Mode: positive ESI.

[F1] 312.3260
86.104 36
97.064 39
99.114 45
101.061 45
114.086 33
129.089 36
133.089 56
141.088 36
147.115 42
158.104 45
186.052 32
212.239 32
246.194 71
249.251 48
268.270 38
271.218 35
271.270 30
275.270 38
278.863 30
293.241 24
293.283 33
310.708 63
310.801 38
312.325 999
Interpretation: Ion formula probably C20H42NO+. This scan alone may not settle the call. RT 494 s.

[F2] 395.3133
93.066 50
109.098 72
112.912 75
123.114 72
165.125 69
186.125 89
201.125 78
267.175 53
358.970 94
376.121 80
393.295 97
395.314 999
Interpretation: Ion formula probably C22H44NaO4+. RT 493 s.

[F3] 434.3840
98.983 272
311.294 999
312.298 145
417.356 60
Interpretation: Composition C24H52NO5+; not identified further. Some main peaks are unassigned, so the spectrum may be mixed. RT 492 s.

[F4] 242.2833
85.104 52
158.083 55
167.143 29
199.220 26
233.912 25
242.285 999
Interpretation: Ion formula probably C16H36N+. RT 495 s.

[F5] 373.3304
85.101 40 C6H13+
89.058 48
267.268 104 C18H35O+
268.271 67
311.294 999 C20H39O2+ loss of C2H6O2
312.297 119
353.362 81
Interpretation: Ion C22H45O4+, likely [M+H]+ of C22H44O4; structure open. This scan alone may not settle the call. RT 493 s.
Chance of each structure for C22H44O4 [M+H]+: 2-(2-hydroxyethoxy)ethyl octadecanoate, CCCCCCCCCCCCCCCCCC(=O)OCCOCCO: 31%; 2-(2-hydroxyethoxy)ethyl 16-methylheptadecanoate, CC(C)CCCCCCCCCCCCCCC(=O)OCCOCCO: 10%; 2-(2-hydroxyethoxy)ethyl 2-octyldecanoate, CCCCCCCCC(CCCCCCCC)C(=O)OCCOCCO: 4%; not listed: 55%

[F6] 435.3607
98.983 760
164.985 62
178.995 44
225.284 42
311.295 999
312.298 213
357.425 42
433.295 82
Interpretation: Composition C24H52O4P+; not identified further. This scan alone may not settle the call. RT 494 s.

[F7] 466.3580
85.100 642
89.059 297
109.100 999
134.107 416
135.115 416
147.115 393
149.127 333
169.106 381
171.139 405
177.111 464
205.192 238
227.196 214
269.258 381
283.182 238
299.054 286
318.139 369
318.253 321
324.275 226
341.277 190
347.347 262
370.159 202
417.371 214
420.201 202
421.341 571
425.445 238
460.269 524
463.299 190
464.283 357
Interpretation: Fragments with one fitting formula: 89.059 C4H9O2+, 85.100 C6H13+. RT 496 s.

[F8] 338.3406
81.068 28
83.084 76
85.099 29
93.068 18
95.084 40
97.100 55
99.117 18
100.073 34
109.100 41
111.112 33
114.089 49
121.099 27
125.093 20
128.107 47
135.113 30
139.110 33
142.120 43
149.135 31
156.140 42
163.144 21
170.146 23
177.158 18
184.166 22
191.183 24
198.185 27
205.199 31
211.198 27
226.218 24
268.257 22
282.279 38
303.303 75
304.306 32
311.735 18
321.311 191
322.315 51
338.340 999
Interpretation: Composition C22H44NO+; not identified further. This scan alone may not settle the call. RT 500 s.

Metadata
Species: Homo sapiens
MS platform: maXis
Study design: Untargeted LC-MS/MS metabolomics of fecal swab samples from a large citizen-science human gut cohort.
Material: feces
Extract: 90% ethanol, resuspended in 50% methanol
Title: AmericanGut3K dataset
